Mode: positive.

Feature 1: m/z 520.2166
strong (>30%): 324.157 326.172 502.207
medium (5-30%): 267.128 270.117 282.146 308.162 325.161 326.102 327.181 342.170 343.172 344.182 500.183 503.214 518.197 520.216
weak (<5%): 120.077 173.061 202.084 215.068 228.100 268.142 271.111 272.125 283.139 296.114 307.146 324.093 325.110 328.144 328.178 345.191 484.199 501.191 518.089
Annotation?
Ion C26H34NO10+, likely [M+H]+ of C26H33NO10; structure open. Class: Phenanthrenes and derivatives. Observed at 1.2 min.
Ranked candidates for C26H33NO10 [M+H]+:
O=C(O)C1OC(Oc2ccc3c4c2OC2C(O)CCC5(O)C(C3)N(CC3CC3)CCC425)C(O)C(O)C1O (0.17)
other (0.83)
Fragment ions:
270.117 = C9H20NO8+
308.162 = C17H24O5+•
324.093 = C11H18NO10+ (loss of C15H16)
324.157 = C17H24O6+•
326.102 = C18H16NO5+ (loss of C8H18O5)
326.172 = C17H26O6+•
327.181 = C17H27O6+ (loss of C9H7NO4)
342.170 = C20H24NO4+ (loss of C6H10O6)
344.182 = C17H28O7+•
345.191 = C17H29O7+ (loss of C9H5NO3)
502.207 = C26H32NO9+ (loss of H2O)
503.214 = C26H33NO9+•
520.216 = C26H34NO10+ (precursor)

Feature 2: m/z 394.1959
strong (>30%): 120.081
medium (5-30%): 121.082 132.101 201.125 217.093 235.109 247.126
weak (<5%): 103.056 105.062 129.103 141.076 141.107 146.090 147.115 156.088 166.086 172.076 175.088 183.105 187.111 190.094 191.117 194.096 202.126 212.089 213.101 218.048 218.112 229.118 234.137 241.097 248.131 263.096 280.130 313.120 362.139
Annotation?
Ion C19H28N3O6+, likely [M+H]+ of C19H27N3O6; structure open. Observed at 3.5 min.
Ranked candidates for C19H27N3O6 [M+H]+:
Phe-Asp-Ile, CCC(C)C(NC(=O)C(CC(=O)O)NC(=O)C(N)Cc1ccccc1)C(=O)O (0.19)
Phe-Asp-Leu, CC(C)CC(NC(=O)C(CC(=O)O)NC(=O)C(N)Cc1ccccc1)C(=O)O (0.13)
other (0.68)
Fragment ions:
120.081 = C8H10N+
132.101 = C6H14NO2+
166.086 = C9H12NO2+
201.125 = C12H15N3+•
235.109 = C12H15N2O3+ (loss of C7H13NO3)

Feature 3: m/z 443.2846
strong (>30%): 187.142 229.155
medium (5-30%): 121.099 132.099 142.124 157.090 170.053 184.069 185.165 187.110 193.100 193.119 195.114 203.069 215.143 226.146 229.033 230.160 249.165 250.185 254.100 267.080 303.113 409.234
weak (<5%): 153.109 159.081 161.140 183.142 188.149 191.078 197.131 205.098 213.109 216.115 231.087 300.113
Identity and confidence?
Ion C21H39N4O6+, likely [M+H]+ of C21H38N4O6; structure open. A better scan would help confirm this. Observed at 3.4 min.
Fragment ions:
142.124 = C8H16NO+
159.081 = C11H11O+
161.140 = C6H17N4O+
185.165 = C10H21N2O+
191.078 = C5H11N4O4+
193.100 = C15H13+
193.119 = C7H17N2O4+
195.114 = C10H15N2O2+
197.131 = C15H17+
205.098 = C11H13N2O2+
213.109 = C6H17N2O6+
215.143 = C15H19O+
229.155 = C11H21N2O3+
249.165 = C19H21+ (loss of C2H18N4O6)

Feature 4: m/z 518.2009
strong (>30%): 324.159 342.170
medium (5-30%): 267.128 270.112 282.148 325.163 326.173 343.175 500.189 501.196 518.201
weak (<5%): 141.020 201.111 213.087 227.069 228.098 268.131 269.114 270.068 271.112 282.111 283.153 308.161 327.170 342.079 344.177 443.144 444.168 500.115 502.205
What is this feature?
Tentatively Naltrexone-3-glucuronide, O=C(O)C1OC(Oc2ccc3c4c2OC2C(=O)CCC5(O)C(C3)N(CC3CC3)CCC425)C(O)C(O)C1O or a related isomer (C26H31NO10, [M+H]+). Observed at 1.0 min.
Ranked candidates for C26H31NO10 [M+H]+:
Naltrexone-3-glucuronide, O=C(O)C1OC(Oc2ccc3c4c2OC2C(=O)CCC5(O)C(C3)N(CC3CC3)CCC425)C(O)C(O)C1O (0.38)
O=C(O)C1OC(OC23CCC(=O)C4Oc5c(O)ccc6c5C42CCN(CC2CC2)C3C6)C(O)C(O)C1O (in silico) (0.07)
other (0.55)
Fragment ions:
270.112 = C16H16NO3+
282.148 = C18H20NO2+
324.159 = C20H22NO3+ (loss of C6H10O7)
342.170 = C20H24NO4+ (loss of C6H8O6)
500.189 = C26H30NO9+ (loss of H2O)
518.201 = C26H32NO10+ (precursor)

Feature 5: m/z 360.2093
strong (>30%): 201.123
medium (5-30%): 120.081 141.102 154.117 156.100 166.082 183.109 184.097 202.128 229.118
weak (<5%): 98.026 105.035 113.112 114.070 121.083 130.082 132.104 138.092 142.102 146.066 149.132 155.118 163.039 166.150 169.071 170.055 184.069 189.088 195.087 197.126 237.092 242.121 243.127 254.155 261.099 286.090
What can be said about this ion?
Ion C16H30N3O6+, likely [M+H]+ of C16H29N3O6; structure open. A better scan would help confirm this. Observed at 3.0 min.
Ranked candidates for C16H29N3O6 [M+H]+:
Asp-Ile-Ile, CCC(C)C(NC(=O)C(NC(=O)C(N)CC(=O)O)C(C)CC)C(=O)O (0.08)
Asp-Leu-Ile, CCC(C)C(NC(=O)C(CC(C)C)NC(=O)C(N)CC(=O)O)C(=O)O (0.05)
Asp-Leu-Leu, CC(C)CC(NC(=O)C(CC(C)C)NC(=O)C(N)CC(=O)O)C(=O)O (0.05)
Asp-Ile-Leu, CCC(C)C(NC(=O)C(N)CC(=O)O)C(=O)NC(CC(C)C)C(=O)O (0.05)
other (0.77)
Fragment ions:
120.081 = C8H10N+
141.102 = C7H13N2O+
155.118 = C8H15N2O+
166.082 = C4H12N3O4+ (loss of C12H18O2)
170.055 = C6H8N3O3+ (loss of C10H22O3)
184.097 = C9H14NO3+ (loss of C7H16N2O3)
201.123 = C9H17N2O3+ (loss of C7H13NO3)
229.118 = C10H17N2O4+ (loss of C6H13NO2)

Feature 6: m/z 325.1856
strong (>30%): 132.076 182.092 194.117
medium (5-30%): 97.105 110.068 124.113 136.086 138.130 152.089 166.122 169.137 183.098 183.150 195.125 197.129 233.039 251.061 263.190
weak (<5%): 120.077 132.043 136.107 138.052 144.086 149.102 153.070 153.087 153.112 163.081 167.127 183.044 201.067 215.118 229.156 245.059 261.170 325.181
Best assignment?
Low-mass fragments fit 124.113 C8H14N+. Formula candidates: C15H25N4O4+ (61% of fragment height). Observed at 2.6 min.

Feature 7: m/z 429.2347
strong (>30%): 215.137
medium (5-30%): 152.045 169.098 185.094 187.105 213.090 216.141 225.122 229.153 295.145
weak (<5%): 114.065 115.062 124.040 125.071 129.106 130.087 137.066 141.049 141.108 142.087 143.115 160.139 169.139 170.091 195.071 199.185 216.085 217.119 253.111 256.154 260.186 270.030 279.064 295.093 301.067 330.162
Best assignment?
The ion is C19H33N4O7+. A better scan would help confirm this. Some main peaks are unassigned, so the spectrum may be mixed. Observed at 1.5 min.

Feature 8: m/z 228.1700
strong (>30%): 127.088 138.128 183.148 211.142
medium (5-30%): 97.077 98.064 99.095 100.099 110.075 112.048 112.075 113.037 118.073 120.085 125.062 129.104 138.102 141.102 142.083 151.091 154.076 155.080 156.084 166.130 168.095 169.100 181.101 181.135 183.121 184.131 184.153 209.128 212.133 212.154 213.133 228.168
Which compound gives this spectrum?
Best ion formula, uncertain: C11H22N3O2+. The call may need more than this one scan. Observed at 0.4 min.

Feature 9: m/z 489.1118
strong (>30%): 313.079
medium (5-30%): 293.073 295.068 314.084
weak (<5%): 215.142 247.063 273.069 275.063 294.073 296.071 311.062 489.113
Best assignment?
Best ion formula, uncertain: C20H20F3N2O9+. Class: Organooxygen compounds. Observed at 2.7 min.
Ranked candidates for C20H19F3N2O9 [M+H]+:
Cc1c(Nc2ncc(O)cc2C(=O)OC2OC(C(=O)O)C(O)C(O)C2O)cccc1C(F)(F)F (0.14)
other (0.86)

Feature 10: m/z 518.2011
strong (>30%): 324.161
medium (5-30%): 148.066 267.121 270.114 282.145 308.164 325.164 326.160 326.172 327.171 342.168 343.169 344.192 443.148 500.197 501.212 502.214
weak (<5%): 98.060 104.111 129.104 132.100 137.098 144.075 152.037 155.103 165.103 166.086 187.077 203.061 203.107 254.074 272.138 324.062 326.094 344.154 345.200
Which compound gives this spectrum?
Tentatively Naltrexone-3-glucuronide, O=C(O)C1OC(Oc2ccc3c4c2OC2C(=O)CCC5(O)C(C3)N(CC3CC3)CCC425)C(O)C(O)C1O or a related isomer (C26H31NO10, [M+H]+). Observed at 0.7 min.
Ranked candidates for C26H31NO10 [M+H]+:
Naltrexone-3-glucuronide, O=C(O)C1OC(Oc2ccc3c4c2OC2C(=O)CCC5(O)C(C3)N(CC3CC3)CCC425)C(O)C(O)C1O (0.38)
O=C(O)C1OC(OC23CCC(=O)C4Oc5c(O)ccc6c5C42CCN(CC2CC2)C3C6)C(O)C(O)C1O (in silico) (0.07)
other (0.55)
Fragment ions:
267.121 = C14H19O5+
270.114 = C16H16NO3+
308.164 = C20H22NO2+
324.161 = C20H22NO3+ (loss of C6H10O7)
326.160 = C16H24NO6+ (loss of C10H8O4)
326.172 = C17H26O6+•
342.168 = C17H26O7+•

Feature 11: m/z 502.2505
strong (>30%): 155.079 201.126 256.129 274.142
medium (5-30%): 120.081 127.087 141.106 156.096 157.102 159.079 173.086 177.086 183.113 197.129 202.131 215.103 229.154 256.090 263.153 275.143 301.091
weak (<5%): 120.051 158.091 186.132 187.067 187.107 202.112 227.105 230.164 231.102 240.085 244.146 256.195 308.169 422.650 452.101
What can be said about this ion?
Best ion formula, uncertain: C21H36N5O9+. Observed at 2.5 min.
Ranked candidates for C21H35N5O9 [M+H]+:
CC(C)CC(NC(=O)C(N)CC(=O)O)C(=O)N1CCCC1C(=O)NCC(=O)NC(C(=O)O)C(C)O (in silico) (0.12)
other (0.88)
Fragment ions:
120.081 = C8H10N+
127.087 = C6H11N2O+
155.079 = C5H9N5O+•
157.102 = C12H13+
158.091 = C6H12N3O2+
159.079 = C9H9N3+•
177.086 = C6H13N2O4+
183.113 = C9H15N2O2+
187.107 = C8H15N2O3+
197.129 = C10H17N2O2+
201.126 = C14H17O+
215.103 = C9H15N2O4+
229.154 = C11H21N2O3+
230.164 = C14H20N3+
231.102 = C14H15O3+
256.129 = C11H18N3O4+
263.153 = C18H19N2+
301.091 = C13H17O8+

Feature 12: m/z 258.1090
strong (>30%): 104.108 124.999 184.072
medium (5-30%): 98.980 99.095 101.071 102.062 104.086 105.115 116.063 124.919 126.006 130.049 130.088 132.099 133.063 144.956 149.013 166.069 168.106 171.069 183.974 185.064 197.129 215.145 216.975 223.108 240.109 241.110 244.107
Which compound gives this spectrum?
The ion is C8H21NO6P+. A better scan would help confirm this. Observed at 0.8 min.

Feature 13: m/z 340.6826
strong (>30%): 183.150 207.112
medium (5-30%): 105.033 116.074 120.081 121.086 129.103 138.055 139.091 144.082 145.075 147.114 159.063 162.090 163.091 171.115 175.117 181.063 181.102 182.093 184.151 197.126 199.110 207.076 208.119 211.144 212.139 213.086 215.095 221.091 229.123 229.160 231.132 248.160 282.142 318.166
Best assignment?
Low-mass fragments fit 129.103 C6H13N2O+, 120.081 C8H10N+. Commonly read as 120.081 (phenylalanine immonium), though other structures fit. Observed at 3.0 min.

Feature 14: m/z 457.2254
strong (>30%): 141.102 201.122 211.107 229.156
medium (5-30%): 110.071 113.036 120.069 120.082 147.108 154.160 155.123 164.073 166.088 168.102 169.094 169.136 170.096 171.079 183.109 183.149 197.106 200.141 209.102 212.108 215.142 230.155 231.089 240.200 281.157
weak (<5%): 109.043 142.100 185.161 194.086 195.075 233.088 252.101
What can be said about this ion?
Low-mass fragments fit 120.082 C8H10N+, 110.071 C5H8N3+. Observed at 3.4 min.

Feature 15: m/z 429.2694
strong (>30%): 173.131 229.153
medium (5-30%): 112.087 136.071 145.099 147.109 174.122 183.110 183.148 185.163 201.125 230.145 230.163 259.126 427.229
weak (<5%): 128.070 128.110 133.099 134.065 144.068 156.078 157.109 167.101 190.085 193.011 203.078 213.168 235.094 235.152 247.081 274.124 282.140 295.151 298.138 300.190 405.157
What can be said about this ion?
Ion C20H37N4O6+, likely [M+H]+ of C20H36N4O6; structure open. A better scan would help confirm this. Observed at 3.4 min.
Ranked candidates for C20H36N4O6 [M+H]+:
CC(C)CC(N)C(=O)NC(C(=O)NC(C(=O)N1CCCC1C(=O)O)C(C)C)C(C)O (in silico) (0.07)
CCC(C)C(N)C(=O)NC(C(=O)NC(C(=O)N1CCCC1C(=O)O)C(C)C)C(C)O (in silico) (0.04)
other (0.89)
Fragment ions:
112.087 = C5H10N3+
128.070 = C6H10NO2+
136.071 = C3H10N3O3+
157.109 = C6H13N4O+
183.110 = C4H15N4O4+
201.125 = C9H17N2O3+
203.078 = C6H11N4O4+
229.153 = C11H21N2O3+
298.138 = C13H20N3O5+ (loss of C7H17NO)
300.190 = C14H26N3O4+ (loss of C6H11NO2)

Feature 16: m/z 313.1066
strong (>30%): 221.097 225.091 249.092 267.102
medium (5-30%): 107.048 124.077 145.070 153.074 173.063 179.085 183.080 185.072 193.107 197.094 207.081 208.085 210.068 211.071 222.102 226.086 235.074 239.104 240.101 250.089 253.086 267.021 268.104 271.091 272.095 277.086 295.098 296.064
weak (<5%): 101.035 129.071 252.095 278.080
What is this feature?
Ion C18H17O5+, likely [M+H]+ of C18H16O5; structure open. Observed at 3.6 min.
Fragment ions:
107.048 = C7H7O+
129.071 = C10H9+ (loss of C8H8O5)
179.085 = C14H11+ (loss of C4H6O5)
183.080 = C13H11O+ (loss of C5H6O4)
207.081 = C15H11O+ (loss of C3H6O4)
210.068 = C14H10O2+•
221.097 = C16H13O+ (loss of C2H4O4)
225.091 = C15H13O2+ (loss of C3H4O3)
235.074 = C16H11O2+ (loss of C2H6O3)
249.092 = C17H13O2+ (loss of CH2O2 + H2O)
253.086 = C16H13O3+ (loss of C2H4O2)
267.102 = C17H15O3+ (loss of CH2O2)
277.086 = C18H13O3+ (loss of 2 H2O)
295.098 = C18H15O4+ (loss of H2O)

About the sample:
Source given for the study: animalia
Mass spectrometer: maXis
Preparation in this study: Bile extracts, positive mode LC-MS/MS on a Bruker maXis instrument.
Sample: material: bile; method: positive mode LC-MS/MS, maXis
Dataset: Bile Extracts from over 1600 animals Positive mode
